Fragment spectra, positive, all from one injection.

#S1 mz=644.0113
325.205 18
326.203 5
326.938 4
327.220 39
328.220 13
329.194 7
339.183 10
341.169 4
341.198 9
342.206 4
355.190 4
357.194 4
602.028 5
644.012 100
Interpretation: Likely inorganic or metal-containing ion. This scan alone may not settle the call. (p = 0.78). Retention time: 0.1 min.

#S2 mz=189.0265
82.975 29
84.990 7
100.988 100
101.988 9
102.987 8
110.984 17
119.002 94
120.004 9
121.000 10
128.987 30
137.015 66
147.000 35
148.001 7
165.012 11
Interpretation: Likely inorganic or metal-containing ion. This scan alone may not settle the call. (p = 0.78). Retention time: 0.2 min.

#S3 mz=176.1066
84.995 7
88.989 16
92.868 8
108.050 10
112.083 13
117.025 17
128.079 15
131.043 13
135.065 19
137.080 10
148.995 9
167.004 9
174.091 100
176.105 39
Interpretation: Tentative formulas, best first: C11H14NO+ (score 0.09, explains 18%). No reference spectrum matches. Retention time: 0.3 min.

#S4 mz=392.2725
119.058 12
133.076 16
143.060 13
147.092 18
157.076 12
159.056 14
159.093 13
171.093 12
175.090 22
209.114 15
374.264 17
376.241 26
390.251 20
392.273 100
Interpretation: Low-mass fragments fit 157.076 C10H9N2+, 133.076 C8H9N2+. No formula scored well. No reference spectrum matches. Retention time: 0.3 min.

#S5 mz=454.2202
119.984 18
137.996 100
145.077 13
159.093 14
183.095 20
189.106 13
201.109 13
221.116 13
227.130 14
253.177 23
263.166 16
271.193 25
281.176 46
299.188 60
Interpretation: No formula scored well. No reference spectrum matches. Retention time: 0.4 min.

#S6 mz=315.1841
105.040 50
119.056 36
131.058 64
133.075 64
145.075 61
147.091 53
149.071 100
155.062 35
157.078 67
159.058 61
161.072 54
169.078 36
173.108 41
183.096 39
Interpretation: Low-mass fragments fit 147.091 C9H11N2+. No formula scored well. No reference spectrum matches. Retention time: 0.4 min.

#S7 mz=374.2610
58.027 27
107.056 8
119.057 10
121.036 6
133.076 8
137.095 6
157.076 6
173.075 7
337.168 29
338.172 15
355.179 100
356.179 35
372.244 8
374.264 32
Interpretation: Low-mass fragments fit 157.076 C10H9N2+, 133.076 C8H9N2+. No formula scored well. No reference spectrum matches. Retention time: 0.5 min.

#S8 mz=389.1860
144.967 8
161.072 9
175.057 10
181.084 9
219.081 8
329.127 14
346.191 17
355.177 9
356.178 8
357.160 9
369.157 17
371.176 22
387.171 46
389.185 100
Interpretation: Best ion formula, uncertain: C24H25N2O3+. May be an in-source fragment. Retention time: 0.6 min.

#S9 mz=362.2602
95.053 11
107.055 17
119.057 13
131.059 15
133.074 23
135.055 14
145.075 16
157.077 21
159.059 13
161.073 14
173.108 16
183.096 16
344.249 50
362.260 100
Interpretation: Precursor loses H2O to 344.249. Low-mass fragments fit 145.075 C9H9N2+. No formula scored well. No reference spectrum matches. Retention time: 0.6 min.

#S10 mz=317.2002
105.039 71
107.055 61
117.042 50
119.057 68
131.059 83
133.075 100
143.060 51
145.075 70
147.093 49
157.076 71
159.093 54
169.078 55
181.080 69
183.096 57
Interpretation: Low-mass fragments fit 157.076 C10H9N2+, 133.075 C8H9N2+. No formula scored well. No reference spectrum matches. Retention time: 0.6 min.

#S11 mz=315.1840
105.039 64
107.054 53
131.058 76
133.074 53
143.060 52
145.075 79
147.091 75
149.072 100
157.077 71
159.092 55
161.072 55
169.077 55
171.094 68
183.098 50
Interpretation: Low-mass fragments fit 147.091 C9H11N2+, 143.060 C9H7N2+. No formula scored well. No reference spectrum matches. Retention time: 0.9 min.

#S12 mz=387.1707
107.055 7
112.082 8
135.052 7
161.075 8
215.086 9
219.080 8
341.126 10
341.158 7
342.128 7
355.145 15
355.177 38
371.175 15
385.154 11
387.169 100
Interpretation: Best ion formula, uncertain: C24H23N2O3+. This scan alone may not settle the call. Retention time: 0.9 min.

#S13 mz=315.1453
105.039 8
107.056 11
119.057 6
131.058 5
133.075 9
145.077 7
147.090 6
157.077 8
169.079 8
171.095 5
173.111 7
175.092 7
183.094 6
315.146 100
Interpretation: No formula scored well. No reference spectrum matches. Retention time: 1.0 min.

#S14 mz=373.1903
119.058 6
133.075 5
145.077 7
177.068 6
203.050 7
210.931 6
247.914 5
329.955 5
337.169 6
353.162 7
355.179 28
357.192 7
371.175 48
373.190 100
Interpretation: Precursor loses H2O to 355.179, 2 H2O to 337.169. No formula scored well. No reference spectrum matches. Retention time: 1.2 min.

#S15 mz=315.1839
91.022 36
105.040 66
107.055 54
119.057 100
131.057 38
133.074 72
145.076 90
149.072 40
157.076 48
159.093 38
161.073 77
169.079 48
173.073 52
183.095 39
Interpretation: Low-mass fragments fit 157.076 C10H9N2+, 145.076 C9H9N2+. No formula scored well. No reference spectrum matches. Retention time: 1.3 min.

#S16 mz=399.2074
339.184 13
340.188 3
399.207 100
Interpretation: Best ion formula, uncertain: C26H27N2O2+. This scan alone may not settle the call. Retention time: 1.6 min.

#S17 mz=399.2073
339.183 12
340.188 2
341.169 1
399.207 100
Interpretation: Best ion formula, uncertain: C26H27N2O2+. This scan alone may not settle the call. Retention time: 1.6 min.

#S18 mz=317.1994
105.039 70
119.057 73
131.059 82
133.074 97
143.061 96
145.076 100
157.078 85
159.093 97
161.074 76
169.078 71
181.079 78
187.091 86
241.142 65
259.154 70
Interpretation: Low-mass fragments fit 145.076 C9H9N2+. No formula scored well. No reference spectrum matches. Retention time: 1.6 min.

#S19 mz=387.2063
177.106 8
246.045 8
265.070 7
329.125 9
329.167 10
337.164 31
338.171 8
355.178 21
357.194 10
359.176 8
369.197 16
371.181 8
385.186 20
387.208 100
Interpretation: Precursor loses CH2O to 357.194. No formula scored well. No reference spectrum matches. Retention time: 1.7 min.

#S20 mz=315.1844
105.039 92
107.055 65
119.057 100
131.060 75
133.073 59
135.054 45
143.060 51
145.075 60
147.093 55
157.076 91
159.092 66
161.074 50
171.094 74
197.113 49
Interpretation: Low-mass fragments fit 159.092 C10H11N2+, 157.076 C10H9N2+, 143.060 C9H7N2+. No formula scored well. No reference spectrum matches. Retention time: 1.7 min.

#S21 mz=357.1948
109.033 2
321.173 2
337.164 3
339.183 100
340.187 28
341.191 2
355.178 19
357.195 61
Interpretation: Precursor loses H2O to 339.183. Tentative formulas, best first: C17H30N2O4P+ (score 0.35, explains 47%). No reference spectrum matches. Retention time: 1.7 min.

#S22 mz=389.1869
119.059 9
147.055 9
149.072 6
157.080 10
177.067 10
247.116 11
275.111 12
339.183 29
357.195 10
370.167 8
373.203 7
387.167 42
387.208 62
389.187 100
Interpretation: No formula scored well. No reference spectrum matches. Retention time: 2.4 min.

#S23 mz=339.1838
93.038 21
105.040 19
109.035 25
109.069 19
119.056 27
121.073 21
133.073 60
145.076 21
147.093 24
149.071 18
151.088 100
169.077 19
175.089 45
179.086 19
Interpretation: Low-mass fragments fit 145.076 C9H9N2+. No formula scored well. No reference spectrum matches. Retention time: 2.6 min.

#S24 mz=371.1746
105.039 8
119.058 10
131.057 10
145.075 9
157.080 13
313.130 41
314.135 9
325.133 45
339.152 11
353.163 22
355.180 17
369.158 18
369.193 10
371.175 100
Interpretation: Precursor loses H2O to 353.163, C2H6O to 325.133. No formula scored well. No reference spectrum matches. Retention time: 2.7 min.

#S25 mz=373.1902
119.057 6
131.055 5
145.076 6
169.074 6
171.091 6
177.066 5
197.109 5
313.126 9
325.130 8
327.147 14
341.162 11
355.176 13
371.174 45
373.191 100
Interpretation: Precursor loses CH4O to 341.162, C2H6O to 327.147. Low-mass fragments fit 145.076 C9H9N2+. No formula scored well. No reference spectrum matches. Retention time: 2.7 min.

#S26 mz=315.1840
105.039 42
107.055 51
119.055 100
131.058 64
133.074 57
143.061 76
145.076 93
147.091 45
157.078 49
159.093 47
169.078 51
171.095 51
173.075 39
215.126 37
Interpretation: Low-mass fragments fit 147.091 C9H11N2+, 145.076 C9H9N2+, 143.061 C9H7N2+. No formula scored well. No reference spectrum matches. Retention time: 2.9 min.

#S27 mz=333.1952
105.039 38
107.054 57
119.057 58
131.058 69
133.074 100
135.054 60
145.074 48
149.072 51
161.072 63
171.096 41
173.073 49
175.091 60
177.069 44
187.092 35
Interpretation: No formula scored well. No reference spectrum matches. Retention time: 2.9 min.

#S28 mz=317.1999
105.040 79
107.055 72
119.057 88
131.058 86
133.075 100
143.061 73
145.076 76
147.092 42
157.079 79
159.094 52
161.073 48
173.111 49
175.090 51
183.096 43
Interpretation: Low-mass fragments fit 147.092 C9H11N2+, 145.076 C9H9N2+, 143.061 C9H7N2+. No formula scored well. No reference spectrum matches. Retention time: 2.9 min.

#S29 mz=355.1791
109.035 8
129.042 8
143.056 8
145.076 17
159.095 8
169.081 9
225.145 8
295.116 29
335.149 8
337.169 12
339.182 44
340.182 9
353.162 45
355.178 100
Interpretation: Precursor loses H2O to 337.169. Low-mass fragments fit 145.076 C9H9N2+. No formula scored well. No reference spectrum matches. Retention time: 3.0 min.

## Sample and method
Sample origin: Sarcophyton glaucum
Mass spectrometer: maXis
This injection: extract: dichloromethane-methanol (1:1); method: C18 reverse phase, ESI positive, maXis; latitude and longitude as deposited: 7.27 N, 134.53 E; genotype: clade F; material: soft coral tissue, dried
Title: Sarcophyton coral samples from Palau
